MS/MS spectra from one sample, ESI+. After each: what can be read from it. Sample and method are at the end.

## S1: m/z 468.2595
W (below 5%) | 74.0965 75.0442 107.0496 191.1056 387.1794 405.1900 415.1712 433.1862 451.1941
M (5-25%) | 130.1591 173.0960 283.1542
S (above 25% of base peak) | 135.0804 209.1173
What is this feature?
Likely CC(C)(c1ccc(OCC(O)CO)cc1)c1ccc(OCC(O)COCC(O)CO)cc1 (C24H34O8, [M+NH4]+). RT 4.6 min.
Peak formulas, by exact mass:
  283.1542 C15H23O5+ (piece *C(C)(C)c1ccc(OCC(O)COCC(O)CO)cc1)
  209.1173 C12H17O3+ (piece *C(C)(C)c1ccc(OCC(O)CO)cc1)
  173.0960 C12H13O+
  135.0804 C9H11O+
Possible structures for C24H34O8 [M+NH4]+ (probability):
  CC(C)(c1ccc(OCC(O)CO)cc1)c1ccc(OCC(O)COCC(O)CO)cc1, p=74%
  something else, p=26%

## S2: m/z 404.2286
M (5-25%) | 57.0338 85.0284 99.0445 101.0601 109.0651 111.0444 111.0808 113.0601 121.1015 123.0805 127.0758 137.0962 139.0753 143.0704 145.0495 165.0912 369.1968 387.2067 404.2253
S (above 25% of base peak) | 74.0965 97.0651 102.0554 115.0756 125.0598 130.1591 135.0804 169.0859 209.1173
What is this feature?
Ion formula C19H34NO8+; adduct and structure open. A better scan would help confirm this. RT 4.7 min.
Peak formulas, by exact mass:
  404.2253 precursor
  209.1173 C12H17O3+
  169.0859 C9H13O3+
  165.0912 C10H13O2+
  145.0495 C6H9O4+
  143.0704 C7H11O3+
  139.0753 C8H11O2+
  137.0962 C9H13O+
  135.0804 C9H11O+
  127.0758 C7H11O2+
  125.0598 C7H9O2+
  123.0805 C8H11O+
  121.1015 C9H13+
  115.0756 C6H11O2+
  113.0601 C6H9O2+
  111.0808 C7H11O+
  111.0444 C6H7O2+
  109.0651 C7H9O+
  101.0601 C5H9O2+
  99.0445 C5H7O2+
  97.0651 C6H9O+
  85.0284 C4H5O2+
  57.0338 C3H5O+

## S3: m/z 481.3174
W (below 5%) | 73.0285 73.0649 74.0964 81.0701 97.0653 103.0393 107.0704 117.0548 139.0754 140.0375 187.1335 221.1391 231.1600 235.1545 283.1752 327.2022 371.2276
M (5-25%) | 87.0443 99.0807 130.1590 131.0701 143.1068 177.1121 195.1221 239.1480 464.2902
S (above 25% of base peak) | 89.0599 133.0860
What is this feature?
By mass alone: 130.1590 C8H20N+, 89.0599 C4H9O2+, 87.0443 C4H7O2+. Possible markers: 89.0599 (polyethylene glycol unit). RT 4.5 min.

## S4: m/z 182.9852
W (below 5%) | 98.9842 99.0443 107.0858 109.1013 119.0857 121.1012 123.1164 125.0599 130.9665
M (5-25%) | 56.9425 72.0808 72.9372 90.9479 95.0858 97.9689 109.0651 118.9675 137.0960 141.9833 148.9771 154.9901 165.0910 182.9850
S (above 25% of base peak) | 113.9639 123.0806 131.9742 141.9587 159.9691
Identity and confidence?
Likely inorganic or metal-containing ion. RT 4.9 min.

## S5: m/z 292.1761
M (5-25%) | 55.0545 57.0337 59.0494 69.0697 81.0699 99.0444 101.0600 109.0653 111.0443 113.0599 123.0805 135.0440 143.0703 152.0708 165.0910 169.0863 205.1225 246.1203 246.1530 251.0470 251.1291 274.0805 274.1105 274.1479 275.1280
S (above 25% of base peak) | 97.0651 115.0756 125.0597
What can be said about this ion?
Ion C13H26NO6+, likely [M+NH4]+ of C13H22O6; structure open. RT 4.6 min.
Peak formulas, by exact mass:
  165.0910 C10H13O2+
  152.0708 C8H10NO2+
  143.0703 C7H11O3+
  135.0440 C8H7O2+
  125.0597 C7H9O2+
  123.0805 C8H11O+
  115.0756 C6H11O2+
  113.0599 C6H9O2+
  111.0443 C6H7O2+
  109.0653 C7H9O+
  101.0600 C5H9O2+
  99.0444 C5H7O2+
  97.0651 C6H9O+
  81.0699 C6H9+
  69.0697 C5H9+
  59.0494 C3H7O+
  57.0337 C3H5O+
  55.0545 C4H7+

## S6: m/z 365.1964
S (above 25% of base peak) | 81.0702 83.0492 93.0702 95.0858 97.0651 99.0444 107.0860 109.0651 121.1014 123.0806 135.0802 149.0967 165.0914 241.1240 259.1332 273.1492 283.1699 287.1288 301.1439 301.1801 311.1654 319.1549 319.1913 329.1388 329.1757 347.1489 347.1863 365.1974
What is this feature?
Ion C20H29O6+, likely [M+H]+ of C20H28O6; structure open. RT 4.7 min.
Peak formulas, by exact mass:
  365.1974 precursor
  347.1863 C20H27O5+ (H2O lost)
  329.1757 C20H25O4+ (2 H2O lost)
  319.1913 C19H27O4+ (CH2O2 lost)
  319.1549 C18H23O5+ (C2H6O lost)
  311.1654 C20H23O3+ (3 H2O lost)
  301.1801 C19H25O3+ (CH2O2 + H2O lost)
  301.1439 C18H21O4+ (C2H8O2 lost)
  287.1288 C17H19O4+ (C3H10O2 lost)
  283.1699 C19H23O2+ (CH6O4 lost)
  273.1492 C17H21O3+ (C3H8O3 lost)
  259.1332 C16H19O3+
  165.0914 C10H13O2+
  149.0967 C10H13O+
  135.0802 C9H11O+
  123.0806 C8H11O+
  121.1014 C9H13+
  109.0651 C7H9O+
  107.0860 C8H11+
  99.0444 C5H7O2+
  97.0651 C6H9O+
  95.0858 C7H11+
  93.0702 C7H9+
  83.0492 C5H7O+
  81.0702 C6H9+

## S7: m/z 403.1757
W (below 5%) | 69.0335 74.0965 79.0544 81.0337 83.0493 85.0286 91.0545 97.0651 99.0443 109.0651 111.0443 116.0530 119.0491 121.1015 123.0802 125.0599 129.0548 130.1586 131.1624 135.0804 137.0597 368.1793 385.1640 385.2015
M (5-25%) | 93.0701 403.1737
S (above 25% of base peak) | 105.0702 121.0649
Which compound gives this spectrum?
Ion C22H27O7+, likely [M+H]+ of C22H26O7; structure open. RT 4.8 min.
Peak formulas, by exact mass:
  403.1737 precursor
  137.0597 C8H9O2+
  121.0649 C8H9O+
  105.0702 C8H9+
  93.0701 C7H9+
  69.0335 C4H5O+
Possible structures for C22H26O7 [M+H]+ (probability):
  Cc1ccc(C2OC3COC(c4ccc(CO)cc4)OC3C(C(O)CO)O2)cc1 (in silico), p=15%
  something else, p=85%

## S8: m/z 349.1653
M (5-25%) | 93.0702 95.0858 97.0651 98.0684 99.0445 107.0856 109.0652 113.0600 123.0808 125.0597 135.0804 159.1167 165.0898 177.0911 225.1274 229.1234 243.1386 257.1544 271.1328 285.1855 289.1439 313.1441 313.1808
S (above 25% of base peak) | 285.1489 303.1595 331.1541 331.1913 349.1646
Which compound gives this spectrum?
Ion C19H25O6+, likely [M+H]+ of C19H24O6; structure open. RT 4.9 min.
Peak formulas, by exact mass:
  349.1646 precursor
  331.1541 C19H23O5+ (H2O lost)
  313.1441 C19H21O4+ (2 H2O lost)
  303.1595 C18H23O4+ (CH2O2 lost)
  289.1439 C17H21O4+ (C2H4O2 lost)
  285.1489 C18H21O3+ (CH2O2 + H2O lost)
  271.1328 C17H19O3+ (C2H6O3 lost)
  257.1544 C17H21O2+ (C2H4O4 lost)
  243.1386 C16H19O2+
  229.1234 C15H17O2+
  225.1274 C16H17O+
  177.0911 C11H13O2+
  165.0898 C10H13O2+
  159.1167 C12H15+
  135.0804 C9H11O+
  125.0597 C7H9O2+
  123.0808 C8H11O+
  113.0600 C6H9O2+
  109.0652 C7H9O+
  107.0856 C8H11+
  99.0445 C5H7O2+
  97.0651 C6H9O+
  95.0858 C7H11+
  93.0702 C7H9+

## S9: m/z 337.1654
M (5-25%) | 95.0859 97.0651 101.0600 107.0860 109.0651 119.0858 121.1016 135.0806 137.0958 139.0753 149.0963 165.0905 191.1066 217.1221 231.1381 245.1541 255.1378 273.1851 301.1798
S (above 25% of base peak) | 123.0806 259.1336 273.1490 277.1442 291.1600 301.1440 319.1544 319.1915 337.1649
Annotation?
Ion C18H25O6+, likely [M+H]+ of C18H24O6; structure open. RT 4.8 min.
Peak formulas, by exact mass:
  337.1649 precursor
  319.1544 C18H23O5+ (H2O lost)
  301.1440 C18H21O4+ (2 H2O lost)
  291.1600 C17H23O4+ (CH2O2 lost)
  277.1442 C16H21O4+ (C2H4O2 lost)
  273.1490 C17H21O3+ (CH2O2 + H2O lost)
  259.1336 C16H19O3+ (C2H6O3 lost)
  255.1378 C17H19O2+ (CH6O4 lost)
  245.1541 C16H21O2+ (C2H4O4 lost)
  231.1381 C15H19O2+
  217.1221 C14H17O2+
  191.1066 C12H15O2+
  165.0905 C10H13O2+
  149.0963 C10H13O+
  139.0753 C8H11O2+
  137.0958 C9H13O+
  135.0806 C9H11O+
  123.0806 C8H11O+
  121.1016 C9H13+
  119.0858 C9H11+
  109.0651 C7H9O+
  107.0860 C8H11+
  101.0600 C5H9O2+
  97.0651 C6H9O+
  95.0859 C7H11+

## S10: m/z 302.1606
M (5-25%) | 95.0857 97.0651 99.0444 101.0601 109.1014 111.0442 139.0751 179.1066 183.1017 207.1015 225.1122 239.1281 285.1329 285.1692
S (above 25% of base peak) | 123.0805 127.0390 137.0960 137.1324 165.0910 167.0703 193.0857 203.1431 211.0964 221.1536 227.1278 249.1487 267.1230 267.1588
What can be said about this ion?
Ion C14H24NO6+, likely [M+NH4]+ of C14H20O6; structure open. A better scan would help confirm this. RT 4.6 min.
Peak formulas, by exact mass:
  285.1329 C14H21O6+ (NH3 lost)
  267.1230 C14H19O5+ (H2O + NH3 lost)
  239.1281 C13H19O4+ (CH5NO2 lost)
  227.1278 C12H19O4+ (C2H5NO2 lost)
  225.1122 C12H17O4+ (C2H7NO2 lost)
  211.0964 C11H15O4+ (C3H9NO2 lost)
  207.1015 C12H15O3+ (C2H9NO3 lost)
  193.0857 C11H13O3+
  183.1017 C10H15O3+
  179.1066 C11H15O2+
  167.0703 C9H11O3+
  165.0910 C10H13O2+
  139.0751 C8H11O2+
  137.1324 C10H17+
  137.0960 C9H13O+
  127.0390 C6H7O3+
  123.0805 C8H11O+
  111.0442 C6H7O2+
  109.1014 C8H13+
  101.0601 C5H9O2+
  99.0444 C5H7O2+
  97.0651 C6H9O+
  95.0857 C7H11+

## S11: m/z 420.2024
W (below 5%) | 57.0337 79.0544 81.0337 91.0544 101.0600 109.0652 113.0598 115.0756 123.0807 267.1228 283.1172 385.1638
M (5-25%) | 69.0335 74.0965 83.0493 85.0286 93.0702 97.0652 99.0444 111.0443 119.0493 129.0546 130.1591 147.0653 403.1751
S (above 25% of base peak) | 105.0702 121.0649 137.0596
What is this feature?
Ion C22H30NO7+, likely [M+NH4]+ of C22H26O7; structure open. RT 4.9 min.
Peak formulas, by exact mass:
  403.1751 C22H27O7+ (NH3 lost)
  147.0653 C6H11O4+
  137.0596 C8H9O2+
  129.0546 C6H9O3+
  121.0649 C8H9O+
  119.0493 C8H7O+
  111.0443 C6H7O2+
  105.0702 C8H9+
  99.0444 C5H7O2+
  97.0652 C6H9O+
  93.0702 C7H9+
  85.0286 C4H5O2+
  83.0493 C5H7O+
  69.0335 C4H5O+
  57.0337 C3H5O+

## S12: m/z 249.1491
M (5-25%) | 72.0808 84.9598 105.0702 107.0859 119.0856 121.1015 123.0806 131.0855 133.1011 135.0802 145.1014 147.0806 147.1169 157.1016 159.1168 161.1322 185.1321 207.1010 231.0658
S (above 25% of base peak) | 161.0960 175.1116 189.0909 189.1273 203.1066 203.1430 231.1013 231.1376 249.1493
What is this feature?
Ion C15H21O3+, likely [M+H]+ of C15H20O3; structure open. RT 4.5 min.
Peak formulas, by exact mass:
  249.1493 precursor
  231.1376 C15H19O2+ (H2O lost)
  207.1010 C12H15O3+ (C3H6 lost)
  203.1430 C14H19O+ (CH2O2 lost)
  203.1066 C13H15O2+ (C2H6O lost)
  189.1273 C13H17O+ (C2H4O2 lost)
  189.0909 C12H13O2+ (C3H8O lost)
  185.1321 C14H17+ (CH2O2 + H2O lost)
  175.1116 C12H15O+ (C3H6O2 lost)
  161.1322 C12H17+ (C3H4O3 lost)
  161.0960 C11H13O+ (C4H8O2 lost)
  159.1168 C12H15+ (C3H6O3 lost)
  157.1016 C12H13+ (C3H8O3 lost)
  147.1169 C11H15+
  147.0806 C10H11O+
  145.1014 C11H13+
  135.0802 C9H11O+
  133.1011 C10H13+
  131.0855 C10H11+
  123.0806 C8H11O+
  121.1015 C9H13+
  119.0856 C9H11+
  107.0859 C8H11+
  105.0702 C8H9+

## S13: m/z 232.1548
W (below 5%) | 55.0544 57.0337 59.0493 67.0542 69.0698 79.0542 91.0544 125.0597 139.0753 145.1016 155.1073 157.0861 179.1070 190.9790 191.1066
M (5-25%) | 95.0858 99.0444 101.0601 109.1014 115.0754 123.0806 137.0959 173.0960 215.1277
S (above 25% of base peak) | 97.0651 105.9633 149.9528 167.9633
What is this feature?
Ion C11H22NO4+, likely [M+NH4]+ of C11H18O4; structure open. RT 4.7 min.
Peak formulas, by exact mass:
  215.1277 C11H19O4+ (NH3 lost)
  157.0861 C8H13O3+ (C3H9NO lost)
  139.0753 C8H11O2+ (C3H11NO2 lost)
  137.0959 C9H13O+ (C2H9NO3 lost)
  125.0597 C7H9O2+
  123.0806 C8H11O+
  115.0754 C6H11O2+
  109.1014 C8H13+
  101.0601 C5H9O2+
  99.0444 C5H7O2+
  97.0651 C6H9O+
  95.0858 C7H11+
  69.0698 C5H9+
  57.0337 C3H5O+

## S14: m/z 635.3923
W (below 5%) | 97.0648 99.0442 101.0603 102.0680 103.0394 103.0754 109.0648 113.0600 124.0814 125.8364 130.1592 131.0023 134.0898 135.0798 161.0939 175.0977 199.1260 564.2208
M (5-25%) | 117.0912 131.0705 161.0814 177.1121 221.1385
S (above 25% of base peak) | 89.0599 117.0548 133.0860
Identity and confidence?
By mass alone: 117.0548 C5H9O3+, 89.0599 C4H9O2+. Possible markers: 89.0599 (polyethylene glycol unit). RT 4.6 min.

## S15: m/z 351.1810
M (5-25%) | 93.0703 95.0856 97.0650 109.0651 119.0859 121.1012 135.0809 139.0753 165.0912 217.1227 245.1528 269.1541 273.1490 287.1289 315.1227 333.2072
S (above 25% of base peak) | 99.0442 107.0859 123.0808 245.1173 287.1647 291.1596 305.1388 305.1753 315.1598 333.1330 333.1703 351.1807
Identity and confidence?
Ion C19H27O6+, likely [M+H]+ of C19H26O6; structure open. RT 4.7 min.
Peak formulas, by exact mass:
  351.1807 precursor
  333.1703 C19H25O5+ (H2O lost)
  315.1598 C19H23O4+ (2 H2O lost)
  305.1753 C18H25O4+ (CH2O2 lost)
  305.1388 C17H21O5+ (C2H6O lost)
  291.1596 C17H23O4+ (C2H4O2 lost)
  287.1647 C18H23O3+ (CH2O2 + H2O lost)
  287.1289 C17H19O4+ (C2H8O2 lost)
  273.1490 C17H21O3+ (C2H6O3 lost)
  269.1541 C18H21O2+ (CH6O4 lost)
  245.1528 C16H21O2+
  245.1173 C15H17O3+
  217.1227 C14H17O2+
  165.0912 C10H13O2+
  139.0753 C8H11O2+
  135.0809 C9H11O+
  123.0808 C8H11O+
  121.1012 C9H13+
  119.0859 C9H11+
  109.0651 C7H9O+
  107.0859 C8H11+
  99.0442 C5H7O2+
  97.0650 C6H9O+
  95.0856 C7H11+
  93.0703 C7H9+

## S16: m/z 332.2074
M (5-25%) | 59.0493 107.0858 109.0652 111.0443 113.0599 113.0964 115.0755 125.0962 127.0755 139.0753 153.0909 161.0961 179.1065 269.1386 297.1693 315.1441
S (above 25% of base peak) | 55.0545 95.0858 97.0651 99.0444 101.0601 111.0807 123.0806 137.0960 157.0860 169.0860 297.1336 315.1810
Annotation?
Ion C16H30NO6+, likely [M+NH4]+ of C16H26O6; structure open. RT 4.5 min.
Peak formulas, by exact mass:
  315.1810 C16H27O6+ (NH3 lost)
  297.1693 C16H25O5+ (H2O + NH3 lost)
  269.1386 C14H21O5+ (C2H9NO lost)
  179.1065 C11H15O2+
  169.0860 C9H13O3+
  161.0961 C11H13O+
  157.0860 C8H13O3+
  153.0909 C9H13O2+
  139.0753 C8H11O2+
  137.0960 C9H13O+
  127.0755 C7H11O2+
  125.0962 C8H13O+
  123.0806 C8H11O+
  115.0755 C6H11O2+
  113.0964 C7H13O+
  113.0599 C6H9O2+
  111.0807 C7H11O+
  111.0443 C6H7O2+
  109.0652 C7H9O+
  107.0858 C8H11+
  101.0601 C5H9O2+
  99.0444 C5H7O2+
  97.0651 C6H9O+
  95.0858 C7H11+
  59.0493 C3H7O+
  55.0545 C4H7+

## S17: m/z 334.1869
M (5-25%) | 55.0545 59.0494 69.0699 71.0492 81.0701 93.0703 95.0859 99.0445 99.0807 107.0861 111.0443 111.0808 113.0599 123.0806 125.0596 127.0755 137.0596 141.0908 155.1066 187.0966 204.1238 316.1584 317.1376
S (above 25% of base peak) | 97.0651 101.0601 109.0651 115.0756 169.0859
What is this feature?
Ion C15H28NO7+, likely [M+NH4]+ of C15H24O7; structure open. RT 4.6 min.
Peak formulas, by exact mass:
  204.1238 C9H18NO4+
  187.0966 C9H15O4+
  169.0859 C9H13O3+
  155.1066 C9H15O2+
  141.0908 C8H13O2+
  137.0596 C8H9O2+
  127.0755 C7H11O2+
  125.0596 C7H9O2+
  123.0806 C8H11O+
  115.0756 C6H11O2+
  113.0599 C6H9O2+
  111.0808 C7H11O+
  111.0443 C6H7O2+
  109.0651 C7H9O+
  107.0861 C8H11+
  101.0601 C5H9O2+
  99.0807 C6H11O+
  99.0445 C5H7O2+
  97.0651 C6H9O+
  95.0859 C7H11+
  93.0703 C7H9+
  81.0701 C6H9+
  71.0492 C4H7O+
  69.0699 C5H9+
  59.0494 C3H7O+
  55.0545 C4H7+

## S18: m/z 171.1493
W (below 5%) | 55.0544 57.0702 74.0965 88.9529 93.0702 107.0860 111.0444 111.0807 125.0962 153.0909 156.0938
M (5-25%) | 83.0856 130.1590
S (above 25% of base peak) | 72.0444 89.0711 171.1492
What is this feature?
[M+H]+ of C9H18N2O; best candidate, uncertain: 3-Cyclohexyl-1,1-dimethylurea, CN(C)C(=O)NC1CCCCC1. RT 4.5 min.
Peak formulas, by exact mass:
  171.1492 precursor
  111.0807 C7H11O+ (C2H8N2 lost)
  89.0711 C3H9N2O+ (C6H10 lost)
  83.0856 C6H11+ (C3H8N2O lost)
  72.0444 C3H6NO+ (C6H13N lost)
  55.0544 C4H7+
Possible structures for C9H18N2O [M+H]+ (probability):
  3-Cyclohexyl-1,1-dimethylurea, CN(C)C(=O)NC1CCCCC1, p=53%
  something else, p=47%

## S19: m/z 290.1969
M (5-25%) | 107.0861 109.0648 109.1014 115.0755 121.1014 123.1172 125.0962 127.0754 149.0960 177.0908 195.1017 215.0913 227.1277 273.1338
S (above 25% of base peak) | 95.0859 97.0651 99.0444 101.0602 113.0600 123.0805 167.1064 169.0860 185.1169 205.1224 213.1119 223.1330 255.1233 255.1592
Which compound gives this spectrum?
Ion C14H28NO5+, likely [M+NH4]+ of C14H24O5; structure open. RT 4.6 min.
Peak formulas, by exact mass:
  255.1592 C14H23O4+ (H2O + NH3 lost)
  227.1277 C12H19O4+ (C2H9NO lost)
  223.1330 C13H19O3+ (CH9NO2 lost)
  213.1119 C11H17O4+ (C3H11NO lost)
  205.1224 C13H17O2+ (CH11NO3 lost)
  195.1017 C11H15O3+ (C3H13NO2 lost)
  185.1169 C10H17O3+
  177.0908 C11H13O2+
  149.0960 C10H13O+
  127.0754 C7H11O2+
  125.0962 C8H13O+
  123.1172 C9H15+
  123.0805 C8H11O+
  121.1014 C9H13+
  115.0755 C6H11O2+
  113.0600 C6H9O2+
  109.1014 C8H13+
  109.0648 C7H9O+
  107.0861 C8H11+
  101.0602 C5H9O2+
  99.0444 C5H7O2+
  97.0651 C6H9O+
  95.0859 C7H11+

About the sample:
Organism listed for the study: Cyanobacteria
Acquired on: Q Exactive
Preparation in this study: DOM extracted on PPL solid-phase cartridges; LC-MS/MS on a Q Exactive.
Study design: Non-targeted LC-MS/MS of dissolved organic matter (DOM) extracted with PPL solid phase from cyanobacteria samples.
Extract: PPL solid phase extraction
Material: dissolved organic matter PPL extract
Dataset: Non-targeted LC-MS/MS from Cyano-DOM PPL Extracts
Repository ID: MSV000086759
